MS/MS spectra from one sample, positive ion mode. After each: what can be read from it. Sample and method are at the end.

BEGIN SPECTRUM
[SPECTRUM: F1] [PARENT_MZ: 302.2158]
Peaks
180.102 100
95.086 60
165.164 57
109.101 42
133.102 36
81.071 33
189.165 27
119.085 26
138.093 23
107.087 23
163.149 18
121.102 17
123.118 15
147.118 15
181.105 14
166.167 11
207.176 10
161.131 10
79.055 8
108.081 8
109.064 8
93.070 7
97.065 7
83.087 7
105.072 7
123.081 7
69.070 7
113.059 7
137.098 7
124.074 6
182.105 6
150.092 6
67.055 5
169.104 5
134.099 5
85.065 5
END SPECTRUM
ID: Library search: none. Formula: undetermined. Small ions: 165.164 C12H21+, 123.118 C9H15+, 109.101 C8H13+, 95.086 C7H11+, 93.070 C7H9+, 83.087 C6H11+, 81.071 C6H9+, 79.055 C6H7+, 69.070 C5H9+, 67.055 C5H7+. Retention time: 5.5 min.

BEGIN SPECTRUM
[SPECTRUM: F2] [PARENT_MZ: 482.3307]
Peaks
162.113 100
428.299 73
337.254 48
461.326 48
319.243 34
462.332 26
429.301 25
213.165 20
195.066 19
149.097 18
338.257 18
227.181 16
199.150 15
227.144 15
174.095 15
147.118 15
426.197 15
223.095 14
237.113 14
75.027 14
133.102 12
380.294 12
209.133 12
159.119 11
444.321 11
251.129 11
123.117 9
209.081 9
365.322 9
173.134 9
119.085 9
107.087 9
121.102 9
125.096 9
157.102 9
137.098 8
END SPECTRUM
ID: Tentatively CSCCNC(=O)CCC(C)C1CCC2C3C(O)CC4CC(O)CCC4(C)C3CC(O)C12C or a related isomer (C27H47NO4S, [M+H]+). Class: Steroids and steroid derivatives. Retention time: 5.5 min.
Peaks:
- m/z 75.027 C3H7S+
- m/z 119.085 C9H11+
- m/z 121.102 C9H13+
- m/z 123.117 C9H15+
- m/z 133.102 C10H13+
- m/z 137.098 C9H13O+
- m/z 147.118 C11H15+
- m/z 149.097 C10H13O+
- m/z 157.102 C12H13+
- m/z 162.113 C7H16NO3+
- m/z 173.134 C13H17+
- m/z 174.095 C8H16NOS+
- m/z 195.066 C10H11O4+
- m/z 199.150 C15H19+
- m/z 209.133 C16H17+
- m/z 213.165 C16H21+
- m/z 227.144 C16H19O+
- m/z 227.181 C17H23+
- m/z 237.113 C13H17O4+
- m/z 251.129 C14H19O4+
- m/z 319.243 C24H31+
- m/z 337.254 C24H33O+
- m/z 380.294 C23H40O4+•
- m/z 428.299 C27H42NOS+ (loss of 3 H2O)
Possible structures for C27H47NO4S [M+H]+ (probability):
- CSCCNC(=O)CCC(C)C1CCC2C3C(O)CC4CC(O)CCC4(C)C3CC(O)C12C (40%)
- CSCCNC(=O)CCC(C)C1CCC2C3C(O)C(O)C4CC(O)CCC4(C)C3CCC12C (15%)
- CC(CCC(=O)NCCCS)C1CCC2C3C(O)CC4CC(O)CCC4(C)C3CC(O)C12C (in silico) (3%)
- not listed (42%)

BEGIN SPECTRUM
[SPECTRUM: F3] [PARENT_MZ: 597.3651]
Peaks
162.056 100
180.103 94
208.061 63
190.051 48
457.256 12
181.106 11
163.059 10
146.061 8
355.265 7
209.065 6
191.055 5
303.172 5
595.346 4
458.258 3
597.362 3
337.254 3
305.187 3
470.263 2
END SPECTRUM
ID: [M+H]+ of C33H48N4O6; best candidate, uncertain: Stercobilinogen, CCC1C(=O)NC(Cc2[nH]c(Cc3[nH]c(CC4NC(=O)C(C)C4CC)c(C)c3CCC(=O)O)c(CCC(=O)O)c2C)C1C. Class: Tetrapyrroles and derivatives. This scan alone may not settle the call. Retention time: 5.5 min.
Peaks:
- m/z 146.061 C9H8NO+
- m/z 162.056 C9H8NO2+
- m/z 180.103 C10H14NO2+
- m/z 190.051 C10H8NO3+
- m/z 208.061 C10H10NO4+
- m/z 303.172 C17H23N2O3+
- m/z 355.265 C24H35O2+
- m/z 597.362 precursor
Possible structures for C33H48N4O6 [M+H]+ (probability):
- Stercobilinogen, CCC1C(=O)NC(Cc2[nH]c(Cc3[nH]c(CC4NC(=O)C(C)C4CC)c(C)c3CCC(=O)O)c(CCC(=O)O)c2C)C1C (63%)
- not listed (37%)

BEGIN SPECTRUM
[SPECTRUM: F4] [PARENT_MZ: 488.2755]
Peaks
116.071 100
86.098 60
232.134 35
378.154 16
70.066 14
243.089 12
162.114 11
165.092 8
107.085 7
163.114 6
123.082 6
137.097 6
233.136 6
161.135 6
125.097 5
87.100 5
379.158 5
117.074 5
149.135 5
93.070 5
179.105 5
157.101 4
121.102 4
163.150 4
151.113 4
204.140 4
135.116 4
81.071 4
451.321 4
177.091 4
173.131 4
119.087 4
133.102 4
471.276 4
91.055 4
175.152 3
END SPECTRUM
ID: Likely formula C26H37N3O6 ([M+H]+, ion C26H38N3O6+). Class: Carboxylic acids and derivatives. Retention time: 5.6 min.
Peaks:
- m/z 70.066 C4H8N+
- m/z 86.098 C5H12N+
- m/z 93.070 C7H9+
- m/z 107.085 C8H11+
- m/z 116.071 C5H10NO2+
- m/z 121.102 C9H13+
- m/z 123.082 C8H11O+
- m/z 125.097 C8H13O+
- m/z 137.097 C9H13O+
- m/z 151.113 C10H15O+
- m/z 162.114 C7H16NO3+
- m/z 163.150 C12H19+
- m/z 165.092 C10H13O2+
- m/z 204.140 C13H18NO+
- m/z 232.134 C14H18NO2+
- m/z 243.089 C11H15O6+

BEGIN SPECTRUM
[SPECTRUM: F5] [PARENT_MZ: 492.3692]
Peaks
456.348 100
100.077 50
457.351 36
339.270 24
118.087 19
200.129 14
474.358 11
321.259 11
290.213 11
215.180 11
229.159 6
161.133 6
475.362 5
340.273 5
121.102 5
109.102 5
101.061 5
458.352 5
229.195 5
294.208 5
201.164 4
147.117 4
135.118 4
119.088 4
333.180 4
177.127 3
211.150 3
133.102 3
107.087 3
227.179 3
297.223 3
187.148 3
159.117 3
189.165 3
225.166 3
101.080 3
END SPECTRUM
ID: Likely Val-DCA, CC(C)C(NC(=O)CCC(C)C1CCC2C3CCC4CC(O)CCC4(C)C3CC(O)C12C)C(=O)O or a close isomer (C29H49NO5, [M+H]+). Class: Steroids and steroid derivatives. Retention time: 5.7 min.
Peaks:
- m/z 100.077 C5H10NO+
- m/z 101.061 C5H9O2+
- m/z 109.102 C8H13+
- m/z 118.087 C5H12NO2+
- m/z 121.102 C9H13+
- m/z 135.118 C10H15+
- m/z 147.117 C11H15+
- m/z 161.133 C12H17+
- m/z 200.129 C10H18NO3+
- m/z 201.164 C15H21+
- m/z 215.180 C16H23+
- m/z 229.195 C17H25+
- m/z 290.213 C18H28NO2+
- m/z 294.208 C17H28NO3+
- m/z 456.348 C29H46NO3+ (loss of 2 H2O)

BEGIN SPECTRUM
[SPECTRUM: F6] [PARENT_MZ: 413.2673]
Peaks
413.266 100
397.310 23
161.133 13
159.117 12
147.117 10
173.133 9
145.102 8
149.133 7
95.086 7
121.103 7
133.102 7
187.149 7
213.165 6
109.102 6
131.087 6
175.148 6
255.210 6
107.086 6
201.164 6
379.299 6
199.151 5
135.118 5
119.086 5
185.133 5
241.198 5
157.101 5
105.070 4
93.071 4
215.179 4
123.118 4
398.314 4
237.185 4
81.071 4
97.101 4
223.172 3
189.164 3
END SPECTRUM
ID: Ion formula C24H38NaO4+; adduct and structure open. Class: Steroids and steroid derivatives. Retention time: 5.8 min.
Peaks:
- m/z 93.071 C7H9+
- m/z 95.086 C7H11+
- m/z 97.101 C7H13+
- m/z 105.070 C8H9+
- m/z 107.086 C8H11+
- m/z 109.102 C8H13+
- m/z 119.086 C9H11+
- m/z 121.103 C9H13+
- m/z 123.118 C9H15+
- m/z 131.087 C10H11+
- m/z 133.102 C10H13+
- m/z 135.118 C10H15+
- m/z 145.102 C11H13+
- m/z 147.117 C11H15+
- m/z 149.133 C11H17+
- m/z 157.101 C12H13+
- m/z 159.117 C12H15+
- m/z 161.133 C12H17+
- m/z 173.133 C13H17+
- m/z 185.133 C14H17+
- m/z 187.149 C14H19+
- m/z 189.164 C14H21+
- m/z 201.164 C15H21+
- m/z 213.165 C16H21+
- m/z 223.172 C14H23O2+
- m/z 237.185 C15H25O2+
- m/z 413.266 precursor

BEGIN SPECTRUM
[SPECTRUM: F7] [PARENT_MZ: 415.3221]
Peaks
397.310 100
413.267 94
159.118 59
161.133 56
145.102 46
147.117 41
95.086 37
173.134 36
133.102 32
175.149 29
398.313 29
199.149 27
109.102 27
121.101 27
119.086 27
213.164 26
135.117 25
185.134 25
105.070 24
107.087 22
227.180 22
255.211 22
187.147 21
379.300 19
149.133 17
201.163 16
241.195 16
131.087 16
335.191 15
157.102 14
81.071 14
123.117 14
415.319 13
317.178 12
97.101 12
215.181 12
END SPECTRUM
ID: Likely trihydroxycholestanoic acid, CC(CCCC(C)C1CCC2C3C(O)CC4CC(O)CCC4(C)C3CC(O)C12C)C(=O)O or a close isomer (C27H46O5, [M+H-2H2O]+). Retention time: 5.8 min.
Peaks:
- m/z 81.071 C6H9+
- m/z 95.086 C7H11+
- m/z 97.101 C7H13+
- m/z 105.070 C8H9+
- m/z 107.087 C8H11+
- m/z 109.102 C8H13+
- m/z 119.086 C9H11+
- m/z 123.117 C9H15+
- m/z 131.087 C10H11+
- m/z 133.102 C10H13+
- m/z 135.117 C10H15+
- m/z 145.102 C11H13+
- m/z 147.117 C11H15+
- m/z 149.133 C11H17+
- m/z 157.102 C12H13+
- m/z 159.118 C12H15+
- m/z 161.133 C12H17+
- m/z 173.134 C13H17+
- m/z 175.149 C13H19+
- m/z 185.134 C14H17+
- m/z 199.149 C15H19+
- m/z 213.164 C16H21+
- m/z 215.181 C16H23+
- m/z 227.180 C17H23+
- m/z 255.211 C19H27+
- m/z 379.300 C27H39O+ (loss of 2 H2O)
- m/z 397.310 C27H41O2+ (loss of H2O)
- m/z 415.319 precursor
Possible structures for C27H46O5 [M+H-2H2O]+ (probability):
- trihydroxycholestanoic acid, CC(CCCC(C)C1CCC2C3C(O)CC4CC(O)CCC4(C)C3CC(O)C12C)C(=O)O (20%)
- CC(CCCC(C)C1CC(O)C2C3C(O)CC4CC(O)CCC4(C)C3CCC12C)C(=O)O (6%)
- CCC1C(O)C2C(CC(O)C3(C)C(C(C)CC(C)C(=O)O)CCC23)C2(C)CCC(O)CC12 (4%)
- not listed (70%)

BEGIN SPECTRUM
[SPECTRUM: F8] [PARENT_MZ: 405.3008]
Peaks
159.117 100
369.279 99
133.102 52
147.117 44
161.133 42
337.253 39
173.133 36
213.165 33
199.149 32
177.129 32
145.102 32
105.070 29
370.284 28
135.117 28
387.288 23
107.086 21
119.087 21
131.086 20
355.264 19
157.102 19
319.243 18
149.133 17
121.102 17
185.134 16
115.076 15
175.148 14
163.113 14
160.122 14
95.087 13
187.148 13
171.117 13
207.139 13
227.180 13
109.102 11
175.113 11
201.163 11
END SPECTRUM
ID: Likely COC(=O)CCC(C)C1CCC2C3CC(=O)C4CC(O)CCC4(C)C3CCC12C or a close isomer (C25H40O4, [M+H]+). Retention time: 5.9 min.
Peaks:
- m/z 95.087 C7H11+
- m/z 105.070 C8H9+
- m/z 107.086 C8H11+
- m/z 109.102 C8H13+
- m/z 115.076 C6H11O2+
- m/z 119.087 C9H11+
- m/z 121.102 C9H13+
- m/z 131.086 C10H11+
- m/z 133.102 C10H13+
- m/z 135.117 C10H15+
- m/z 145.102 C11H13+
- m/z 147.117 C11H15+
- m/z 149.133 C11H17+
- m/z 157.102 C12H13+
- m/z 159.117 C12H15+
- m/z 161.133 C12H17+
- m/z 163.113 C11H15O+
- m/z 173.133 C13H17+
- m/z 175.113 C12H15O+
- m/z 175.148 C13H19+
- m/z 177.129 C12H17O+
- m/z 185.134 C14H17+
- m/z 199.149 C15H19+
- m/z 207.139 C13H19O2+
- m/z 213.165 C16H21+
- m/z 227.180 C17H23+
- m/z 319.243 C24H31+ (loss of CH10O4)
- m/z 337.253 C24H33O+ (loss of CH8O3)
- m/z 355.264 C24H35O2+ (loss of CH6O2)
- m/z 369.279 C25H37O2+ (loss of 2 H2O)
Possible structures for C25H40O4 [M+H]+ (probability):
- COC(=O)CCC(C)C1CCC2C3C(=O)CC4CC(O)CCC4(C)C3CCC12C (24%)
- COC(=O)CCC(C)C1CCC2C3CC(=O)C4CC(O)CCC4(C)C3CCC12C (8%)
- not listed (68%)

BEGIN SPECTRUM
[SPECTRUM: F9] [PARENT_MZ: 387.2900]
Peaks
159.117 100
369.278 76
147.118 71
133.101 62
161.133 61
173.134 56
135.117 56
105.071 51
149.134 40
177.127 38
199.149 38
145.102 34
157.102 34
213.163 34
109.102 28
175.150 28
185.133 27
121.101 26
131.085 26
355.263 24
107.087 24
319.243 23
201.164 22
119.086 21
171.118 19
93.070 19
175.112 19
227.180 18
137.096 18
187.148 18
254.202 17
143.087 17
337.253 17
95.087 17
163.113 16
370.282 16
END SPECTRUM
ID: Likely COC(=O)CCC(C)C1CCC2C3C(O)C(O)C4CC(O)CCC4(C)C3CCC12C or a close isomer (C25H42O5, [M+H-2H2O]+). Class: Steroids and steroid derivatives. Retention time: 5.9 min.
Peaks:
- m/z 93.070 C7H9+
- m/z 105.071 C8H9+
- m/z 107.087 C8H11+
- m/z 109.102 C8H13+
- m/z 119.086 C9H11+
- m/z 121.101 C9H13+
- m/z 131.085 C10H11+
- m/z 133.101 C10H13+
- m/z 135.117 C10H15+
- m/z 143.087 C11H11+
- m/z 145.102 C11H13+
- m/z 147.118 C11H15+
- m/z 149.134 C11H17+
- m/z 157.102 C12H13+
- m/z 159.117 C12H15+
- m/z 161.133 C12H17+
- m/z 163.113 C11H15O+
- m/z 171.118 C13H15+
- m/z 173.134 C13H17+
- m/z 175.150 C13H19+
- m/z 185.133 C14H17+
- m/z 199.149 C15H19+
- m/z 201.164 C15H21+
- m/z 227.180 C17H23+
- m/z 319.243 C24H31+ (loss of CH8O3)
- m/z 337.253 C24H33O+ (loss of CH6O2)
Possible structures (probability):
- COC(=O)CCC(C)C1CCC2C3C(O)C(O)C4CC(O)CCC4(C)C3CCC12C as [M+H-2H2O]+ (23%)
- COC(=O)CCC(C)C1CCC2C3C(O)CC4(O)CC(O)CCC4(C)C3CCC12C as [M+H-2H2O]+ (8%)
- COC(=O)CCC(C)C1CCC2C3CC(=O)C4CC(O)CCC4(C)C3CCC12C as [M+H-H2O]+ (4%)
- not listed (65%)

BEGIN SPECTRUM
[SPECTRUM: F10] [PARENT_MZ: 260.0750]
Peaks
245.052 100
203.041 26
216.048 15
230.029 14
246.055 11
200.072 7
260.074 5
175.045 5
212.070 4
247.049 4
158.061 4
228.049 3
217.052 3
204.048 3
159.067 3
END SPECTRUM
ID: Likely formula C14H13NO2S ([M+H]+, ion C14H14NO2S+). Retention time: 5.9 min.
Peaks:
- m/z 200.072 C12H10NO2+ (loss of C2H4S)
- m/z 203.041 C11H9NOS+•
- m/z 216.048 C12H10NOS+ (loss of C2H4O)
- m/z 230.029 C12H8NO2S+ (loss of C2H6)
- m/z 245.052 C13H11NO2S+•
- m/z 260.074 precursor

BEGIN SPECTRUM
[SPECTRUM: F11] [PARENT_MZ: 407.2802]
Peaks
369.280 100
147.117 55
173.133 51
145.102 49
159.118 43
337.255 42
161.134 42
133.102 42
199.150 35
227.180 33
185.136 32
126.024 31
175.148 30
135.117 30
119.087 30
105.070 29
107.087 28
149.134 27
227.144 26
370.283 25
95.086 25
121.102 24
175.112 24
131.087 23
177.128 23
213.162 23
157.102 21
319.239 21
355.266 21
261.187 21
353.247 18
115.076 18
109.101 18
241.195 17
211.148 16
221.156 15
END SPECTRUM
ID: Ion formula C24H39O5+; adduct and structure open. Class: Steroids and steroid derivatives. Retention time: 6.0 min.
Peaks:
- m/z 95.086 C7H11+
- m/z 105.070 C8H9+
- m/z 109.101 C8H13+
- m/z 115.076 C6H11O2+
- m/z 121.102 C9H13+
- m/z 131.087 C10H11+
- m/z 133.102 C10H13+
- m/z 135.117 C10H15+
- m/z 145.102 C11H13+
- m/z 147.117 C11H15+
- m/z 149.134 C11H17+
- m/z 157.102 C12H13+
- m/z 159.118 C12H15+
- m/z 161.134 C12H17+
- m/z 173.133 C13H17+
- m/z 175.112 C12H15O+
- m/z 175.148 C13H19+
- m/z 177.128 C12H17O+
- m/z 199.150 C15H19+
- m/z 221.156 C14H21O2+
- m/z 227.180 C17H23+
- m/z 261.187 C17H25O2+

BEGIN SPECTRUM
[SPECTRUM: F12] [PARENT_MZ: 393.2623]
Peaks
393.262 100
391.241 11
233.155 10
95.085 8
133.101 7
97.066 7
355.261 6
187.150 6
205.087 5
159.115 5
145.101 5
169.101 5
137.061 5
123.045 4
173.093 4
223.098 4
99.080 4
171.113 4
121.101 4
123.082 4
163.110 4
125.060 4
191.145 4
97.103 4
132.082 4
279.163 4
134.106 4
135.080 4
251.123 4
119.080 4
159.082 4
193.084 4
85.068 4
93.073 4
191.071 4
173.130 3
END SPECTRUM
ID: Ion formula probably C21H38NaO5+. This scan alone may not settle the call. Retention time: 6.2 min.

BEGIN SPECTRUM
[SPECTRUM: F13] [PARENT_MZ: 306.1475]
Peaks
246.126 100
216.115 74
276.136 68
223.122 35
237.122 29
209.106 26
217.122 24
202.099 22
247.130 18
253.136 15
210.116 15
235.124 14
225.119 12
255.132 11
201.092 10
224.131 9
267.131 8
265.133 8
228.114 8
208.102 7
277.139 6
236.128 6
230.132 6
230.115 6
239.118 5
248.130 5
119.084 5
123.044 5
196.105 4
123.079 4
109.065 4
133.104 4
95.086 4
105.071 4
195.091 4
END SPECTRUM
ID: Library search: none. Ranked ion formulas (unconfirmed): C13H25NO5P+ (score 0.32, explains 58%). Losses from the precursor: C2H4O2 to 246.126. Retention time: 6.2 min.

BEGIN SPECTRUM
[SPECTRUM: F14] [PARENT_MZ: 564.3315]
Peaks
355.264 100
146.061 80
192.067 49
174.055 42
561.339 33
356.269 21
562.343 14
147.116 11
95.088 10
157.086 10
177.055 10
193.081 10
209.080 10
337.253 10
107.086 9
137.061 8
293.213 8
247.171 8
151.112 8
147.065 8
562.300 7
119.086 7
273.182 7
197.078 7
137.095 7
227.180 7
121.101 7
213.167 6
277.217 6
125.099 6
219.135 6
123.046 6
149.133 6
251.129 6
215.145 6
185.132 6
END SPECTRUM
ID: Likely formula C34H45NO6 ([M+H]+, ion C34H46NO6+). Retention time: 6.2 min.
Peaks:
- m/z 107.086 C8H11+
- m/z 119.086 C9H11+
- m/z 121.101 C9H13+
- m/z 137.061 C8H9O2+
- m/z 146.061 C9H8NO+
- m/z 149.133 C11H17+
- m/z 151.112 C10H15O+
- m/z 157.086 C8H13O3+
- m/z 174.055 C10H8NO2+
- m/z 177.055 C10H9O3+
- m/z 192.067 C10H10NO3+
- m/z 215.145 C15H19O+
- m/z 227.180 C17H23+
- m/z 247.171 C16H23O2+
- m/z 251.129 C14H19O4+
- m/z 277.217 C18H29O2+
- m/z 293.213 C18H29O3+
- m/z 337.253 C24H33O+
- m/z 355.264 C24H35O2+
Possible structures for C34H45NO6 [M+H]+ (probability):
- CC(CCC(=O)O)C1CCC2C3C(=O)CC4CC(OC(=O)CC5C(=O)Nc6ccccc65)CCC4(C)C3CCC12C (in silico) (19%)
- not listed (81%)

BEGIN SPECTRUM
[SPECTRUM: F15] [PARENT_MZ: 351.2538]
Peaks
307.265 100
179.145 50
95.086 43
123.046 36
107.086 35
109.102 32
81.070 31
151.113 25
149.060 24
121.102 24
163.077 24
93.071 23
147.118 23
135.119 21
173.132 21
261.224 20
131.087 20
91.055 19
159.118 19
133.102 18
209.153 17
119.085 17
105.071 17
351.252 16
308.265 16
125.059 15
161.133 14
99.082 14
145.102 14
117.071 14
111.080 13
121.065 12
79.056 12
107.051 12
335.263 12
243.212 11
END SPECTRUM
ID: Likely formula C21H34O4 ([M+H]+, ion C21H35O4+). Retention time: 6.3 min.
Peaks:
- m/z 81.070 C6H9+
- m/z 91.055 C7H7+
- m/z 93.071 C7H9+
- m/z 95.086 C7H11+
- m/z 99.082 C6H11O+
- m/z 105.071 C8H9+
- m/z 107.051 C7H7O+
- m/z 107.086 C8H11+
- m/z 109.102 C8H13+
- m/z 117.071 C9H9+
- m/z 119.085 C9H11+
- m/z 121.065 C8H9O+
- m/z 121.102 C9H13+
- m/z 131.087 C10H11+
- m/z 133.102 C10H13+
- m/z 145.102 C11H13+
- m/z 147.118 C11H15+
- m/z 149.060 C9H9O2+
- m/z 151.113 C10H15O+
- m/z 159.118 C12H15+
- m/z 161.133 C12H17+
- m/z 163.077 C10H11O2+
- m/z 179.145 C12H19O+
- m/z 243.212 C18H27+
- m/z 261.224 C18H29O+ (loss of C3H6O3)
- m/z 307.265 C20H35O2+ (loss of CO2)
- m/z 351.252 precursor

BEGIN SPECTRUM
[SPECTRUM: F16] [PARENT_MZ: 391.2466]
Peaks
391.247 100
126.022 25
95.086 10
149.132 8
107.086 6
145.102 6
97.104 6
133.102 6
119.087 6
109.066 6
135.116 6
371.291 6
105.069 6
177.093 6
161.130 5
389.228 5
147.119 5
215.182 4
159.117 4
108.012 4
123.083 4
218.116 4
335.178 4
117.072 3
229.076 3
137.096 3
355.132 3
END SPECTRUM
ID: Ion formula probably C21H36NaO5+. Retention time: 6.4 min.

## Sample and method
Species: Mus musculus
Instrument: maXis
Preparation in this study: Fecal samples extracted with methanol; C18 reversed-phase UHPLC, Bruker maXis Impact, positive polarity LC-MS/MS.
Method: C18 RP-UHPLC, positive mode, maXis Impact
Material: feces
Extract: methanol
Title: SEED Mouse Fecal
